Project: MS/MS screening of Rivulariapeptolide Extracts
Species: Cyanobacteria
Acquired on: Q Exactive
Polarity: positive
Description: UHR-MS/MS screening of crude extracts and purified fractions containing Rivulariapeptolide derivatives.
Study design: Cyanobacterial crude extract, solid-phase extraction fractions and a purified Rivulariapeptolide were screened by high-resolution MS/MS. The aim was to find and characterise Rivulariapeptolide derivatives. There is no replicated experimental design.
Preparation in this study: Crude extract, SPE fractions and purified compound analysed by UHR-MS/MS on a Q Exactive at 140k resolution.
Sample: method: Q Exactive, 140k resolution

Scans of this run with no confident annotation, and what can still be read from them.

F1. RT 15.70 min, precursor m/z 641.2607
343.131;100 [C21H17N3O2+•],641.261;84 [C35H37N4O8+ precursor],567.224;44 [C32H31N4O6+ (loss of C3H6O2)],597.307;36,505.223;32,623.250;13 [C35H35N4O7+ (loss of H2O)],537.250;12,554.252;11 [C32H34N4O5+•],81.070;7 [C6H9+],597.271;7 [C34H37N4O6+ (loss of CO2)],95.086;7 [C7H11+],247.130;6,287.161;6,133.101;6 [C10H13+],245.115;6,599.250;6 [C33H35N4O7+ (loss of C2H2O)],121.101;6 [C9H13+],119.086;6 [C9H11+],291.196;5 [C18H27O3+],275.200;5 [C18H27O2+],105.070;5 [C8H9+],623.393;5,109.101;5 [C8H13+],93.070;5 [C7H9+],131.086;5 [C10H11+],279.232;5,109.065;5 [C7H9O+],205.084;5,135.081;5 [C9H11O+],147.117;4 [C11H15+],159.117;4 [C12H15+],135.117;4 [C10H15+],289.180;4 [C18H25O3+],523.234;4,145.101;4,107.086;4
ID: Ion C35H37N4O8+, likely [M+H]+ of C35H36N4O8; structure open. Class: Tetrapyrroles and derivatives.

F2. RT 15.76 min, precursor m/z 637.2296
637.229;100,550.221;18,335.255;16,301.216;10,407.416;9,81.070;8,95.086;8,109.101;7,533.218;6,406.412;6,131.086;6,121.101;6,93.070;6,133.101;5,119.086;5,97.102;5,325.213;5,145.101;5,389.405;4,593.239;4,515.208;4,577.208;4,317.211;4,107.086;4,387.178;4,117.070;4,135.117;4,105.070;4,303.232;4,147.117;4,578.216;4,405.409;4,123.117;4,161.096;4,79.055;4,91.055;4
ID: Neutral losses: CO2 to 593.239, C2H4O2 to 577.208. Small ions: 147.117 C11H15+, 145.101 C11H13+, 135.117 C10H15+, 133.101 C10H13+, 131.086 C10H11+, 123.117 C9H15+, 121.101 C9H13+, 119.086 C9H11+, 117.070 C9H9+, 109.101 C8H13+, 107.086 C8H11+, 105.070 C8H9+, 97.102 C7H13+, 95.086 C7H11+, 93.070 C7H9+, 91.055 C7H7+. Formula: undetermined. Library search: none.

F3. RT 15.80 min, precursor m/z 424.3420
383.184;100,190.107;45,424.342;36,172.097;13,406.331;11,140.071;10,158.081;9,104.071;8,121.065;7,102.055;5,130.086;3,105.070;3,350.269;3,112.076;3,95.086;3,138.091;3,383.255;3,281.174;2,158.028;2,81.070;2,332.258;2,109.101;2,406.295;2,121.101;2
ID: Tentative composition C25H46NO4+.

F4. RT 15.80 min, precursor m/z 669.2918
669.292;100 [C37H41N4O8+ precursor],651.281;39 [C37H39N4O7+ (loss of H2O)],627.245;23 [C34H35N4O8+ (loss of C3H6)],536.242;19,607.291;9 [C36H39N4O5+ (loss of CH2O3)],581.239;8 [C33H33N4O6+ (loss of C4H8O2)],537.249;7 [C32H33N4O4+],247.130;7,564.236;6 [C33H32N4O5+•],609.234;6 [C34H33N4O7+ (loss of C3H8O)],261.110;6,565.244;6 [C33H33N4O5+],245.115;4,207.099;4,554.252;4,333.203;4 [C15H29N2O6+],391.209;4 [C17H31N2O8+],563.229;4 [C33H31N4O5+],287.161;3,145.101;3 [C11H13+],375.214;3,95.086;3 [C7H11+],235.094;3,93.070;3 [C7H9+],81.070;3 [C6H9+],359.219;3 [C17H31N2O6+],519.239;3,305.136;3,121.101;2 [C9H13+],119.086;2 [C9H11+],191.068;2,133.101;2 [C10H13+],651.424;2,117.070;2 [C9H9+],105.070;2 [C8H9+],109.101;2 [C8H13+]
ID: Ion C37H41N4O8+, likely [M+H]+ of C37H40N4O8; structure open.

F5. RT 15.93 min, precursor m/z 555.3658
555.365;100 [C32H52NaO6+ precursor],305.172;19 [C16H26NaO4+],357.203;5 [C20H30NaO4+],193.083;3 [C9H14NaO3+],301.216;2 [C20H29O2+],537.356;2 [C32H50NaO5+ (loss of H2O)],273.182;2 [C16H26NaO2+],95.086;1 [C7H11+],237.221;1 [C16H29O+],109.101;1 [C8H13+],81.070;1 [C6H9+],135.117;1 [C10H15+],219.099;1 [C11H16NaO3+],133.101;1 [C10H13+],119.086;1 [C9H11+],287.161;1 [C16H24NaO3+],93.070;1 [C7H9+],131.086;1 [C10H11+],159.117;1 [C12H15+],173.132;1 [C13H17+],161.096;1 [C11H13O+],121.101;1 [C9H13+],107.086;1 [C8H11+],117.070;1 [C9H9+],219.211;1 [C16H27+],145.101;1 [C11H13+],311.258;1 [C19H35O3+],149.132;1 [C11H17+],105.070;1 [C8H9+],502.397;1,291.193;1 [C16H28NaO3+],91.055;1 [C7H7+],147.117;1,123.117;1,185.132;1,79.055;1
ID: Tentative composition C32H52NaO6+.

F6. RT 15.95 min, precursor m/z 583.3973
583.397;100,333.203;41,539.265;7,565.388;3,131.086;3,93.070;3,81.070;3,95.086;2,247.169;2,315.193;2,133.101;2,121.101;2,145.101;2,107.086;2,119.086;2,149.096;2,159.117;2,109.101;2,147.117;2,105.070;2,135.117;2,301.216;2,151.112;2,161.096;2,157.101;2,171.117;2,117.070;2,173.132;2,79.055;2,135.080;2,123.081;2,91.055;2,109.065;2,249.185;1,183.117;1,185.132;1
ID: Small ions: 159.117 C12H15+, 149.096 C10H13O+, 145.101 C11H13+, 133.101 C10H13+, 131.086 C10H11+, 121.101 C9H13+, 119.086 C9H11+, 109.101 C8H13+, 107.086 C8H11+, 95.086 C7H11+, 93.070 C7H9+, 81.070 C6H9+. Formula candidates: C34H56NaO6+, score 0.38. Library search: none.

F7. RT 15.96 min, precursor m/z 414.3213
148.060;100 [C5H10NO4+],130.050;74 [C5H8NO3+],373.271;38,84.045;16 [C4H6NO+],102.055;14 [C4H8NO2+],340.261;7,354.279;5,95.086;4 [C7H11+],130.086;4 [C6H12NO2+],188.092;4,109.101;4,81.070;4,189.095;3,97.102;3,180.102;3,414.321;3 [C23H44NO5+ precursor],178.014;3,277.216;3,190.096;2,172.097;2,123.117;2,379.321;2,267.268;2
ID: [M+H]+ of C23H43NO5; probably Glu-C18:0, CCCCCCCCCCCCCCCCCC(=O)NC(CCC(=O)O)C(=O)O or a near isomer. Class: Carboxylic acids and derivatives.
Structure candidates for C23H43NO5 [M+H]+, most likely first: Glu-C18:0, CCCCCCCCCCCCCCCCCC(=O)NC(CCC(=O)O)C(=O)O (0.84); not listed (0.16)

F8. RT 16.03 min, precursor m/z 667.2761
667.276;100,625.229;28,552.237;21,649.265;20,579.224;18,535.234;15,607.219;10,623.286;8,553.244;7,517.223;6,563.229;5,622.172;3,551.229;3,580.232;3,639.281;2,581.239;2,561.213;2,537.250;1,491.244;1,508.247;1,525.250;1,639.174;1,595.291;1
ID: Neutral losses: H2O to 649.265, C3H6 to 625.229, CO2 to 623.286, C5H8O4 to 535.234. Formula candidates: C36H43O12+, score 0.51; C37H39N4O8+, score 0.22. If right, neutral C36H42O12, [M+H]+. Under C36H43O12+: fragments: 649.265 C36H41O11+, 639.281 C35H43O11+, 625.229 C33H37O12+, 623.286 C35H43O10+, 607.219 C33H35O11+, 581.239 C32H37O10+, 579.224 C32H35O10+, 563.229 C32H35O9+, 561.213 C32H33O9+, 553.244 C31H37O9+, 551.229 C31H35O9+, 535.234 C31H35O8+, 517.223 C31H33O7+. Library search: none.

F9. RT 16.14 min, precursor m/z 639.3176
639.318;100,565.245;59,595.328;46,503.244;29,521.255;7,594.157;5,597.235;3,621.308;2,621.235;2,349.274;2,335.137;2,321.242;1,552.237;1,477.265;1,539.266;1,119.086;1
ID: Neutral losses: CO2 to 595.328. Formula candidates: C36H47O10+, score 0.62; C24H51N2O17+, score 0.18; C37H43N4O6+, score 0.14. If right, neutral C36H46O10, [M+H]+. Under C36H47O10+: main product ions: 595.328 C35H47O8+, 565.245 C32H37O9+, 521.255 C31H37O7+, 503.244 C31H35O6+. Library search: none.

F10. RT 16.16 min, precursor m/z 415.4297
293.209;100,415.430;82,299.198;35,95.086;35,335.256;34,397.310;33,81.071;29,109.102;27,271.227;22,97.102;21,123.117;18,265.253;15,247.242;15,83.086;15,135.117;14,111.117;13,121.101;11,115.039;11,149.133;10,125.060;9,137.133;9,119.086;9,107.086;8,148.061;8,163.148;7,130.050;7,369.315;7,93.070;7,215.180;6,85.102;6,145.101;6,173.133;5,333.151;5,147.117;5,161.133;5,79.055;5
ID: The ion is C30H55+. This ion alone may not settle the call.

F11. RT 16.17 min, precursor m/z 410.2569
156.032;100 [C3H10NO4S+],138.022;17 [C3H8NO3S+],392.246;15 [C19H38NO5S+ (loss of H2O)],410.257;8 [C19H40NO6S+ precursor]
ID: Ion C19H40NO6S+, likely [M+H]+ of C19H39NO6S; structure open.

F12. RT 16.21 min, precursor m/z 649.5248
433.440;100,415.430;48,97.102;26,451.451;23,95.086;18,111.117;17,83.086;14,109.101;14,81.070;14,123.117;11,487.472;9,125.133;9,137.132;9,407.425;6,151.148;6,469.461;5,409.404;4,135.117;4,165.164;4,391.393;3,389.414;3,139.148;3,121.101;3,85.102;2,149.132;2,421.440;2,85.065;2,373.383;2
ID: The ion is C36H73O9+.

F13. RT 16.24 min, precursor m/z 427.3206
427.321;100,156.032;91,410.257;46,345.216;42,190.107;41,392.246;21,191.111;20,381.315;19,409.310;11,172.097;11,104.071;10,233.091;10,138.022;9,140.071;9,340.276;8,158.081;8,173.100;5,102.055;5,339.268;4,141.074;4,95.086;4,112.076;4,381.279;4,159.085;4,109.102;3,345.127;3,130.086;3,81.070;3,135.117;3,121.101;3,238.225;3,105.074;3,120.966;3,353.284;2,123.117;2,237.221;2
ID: Neutral losses: H2O to 409.310, CH2O2 to 381.315. Small ions: 172.097 C8H14NO3+, 158.081 C7H12NO3+, 140.071 C7H10NO2+, 104.071 C4H10NO2+, 102.055 C4H8NO2+. Formula: undetermined. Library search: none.

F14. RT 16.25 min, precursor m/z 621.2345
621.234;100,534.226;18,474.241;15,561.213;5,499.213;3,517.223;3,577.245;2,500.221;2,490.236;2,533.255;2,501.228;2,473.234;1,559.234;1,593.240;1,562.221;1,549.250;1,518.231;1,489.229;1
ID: Neutral losses: CO2 to 577.245, C2H4O2 to 561.213. Formula candidates: C34H37O11+, score 0.21; C22H41N2O18+, score 0.12. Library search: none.

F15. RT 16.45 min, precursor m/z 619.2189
619.218;100 [C35H31N4O7+ precursor],532.210;29 [C32H28N4O4+•],472.225;17 [C31H28N4O+•],433.440;13,415.430;6,497.197;5,559.197;5 [C33H27N4O5+ (loss of C2H4O2)],515.208;4,488.220;3 [C31H28N4O2+•],97.102;3 [C7H13+],575.229;3 [C34H31N4O5+ (loss of CO2)],498.205;3,451.451;3,95.086;3 [C7H11+],471.218;3,111.117;2 [C8H15+],557.218;2 [C34H29N4O4+ (loss of CH2O3)],531.239;2 [C33H31N4O3+ (loss of C2O4)],109.101;2 [C8H13+],81.070;2 [C6H9+],499.213;2,83.086;2 [C6H11+],123.117;2 [C9H15+],591.223;1 [C34H31N4O6+ (loss of CO)],98.985;1,547.234;1 [C33H31N4O4+ (loss of C2O3)],487.472;1,125.133;1 [C9H17+],560.205;1,487.213;1,137.132;1,407.424;1,135.117;1,299.200;1,121.101;1,469.461;1
ID: Tentative composition C35H31N4O7+.

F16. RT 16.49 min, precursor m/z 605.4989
407.425;100 [C28H55O+],97.102;76 [C7H13+],111.117;52 [C8H15+],83.086;38 [C6H11+],95.086;30 [C7H11+],125.133;30 [C9H17+],389.414;28,81.070;27 [C6H9+],109.102;24 [C8H13+],123.117;21 [C9H15+],137.133;17 [C10H17+],85.102;12 [C6H13+],139.148;11 [C10H19+],151.148;10 [C11H19+],165.164;6 [C12H21+],275.200;6 [C18H27O2+],85.065;6 [C5H9O+],98.985;6,153.164;5 [C11H21+],447.347;4,355.188;4,179.179;4,167.179;3,425.435;3,333.203;3,99.117;3,333.352;2,193.195;2,289.177;2,181.195;2
ID: [M+H]+ of C34H68O8; a weak lead is CC(O)CCCCCCCCCCCCCCCCCCCCCCCC(O)CCOC1OC(CO)C(O)C(O)C1O or something close to it. Class: Fatty Acyls.
Structure candidates for C34H68O8 [M+H]+, most likely first: CC(O)CCCCCCCCCCCCCCCCCCCCCCCC(O)CCOC1OC(CO)C(O)C(O)C1O (0.64); CC(CCCCCCCCCCCCCCCCCCCCCCCC(O)CCO)OC1OC(CO)C(O)C(O)C1O (in silico) (0.03); not listed (0.33)
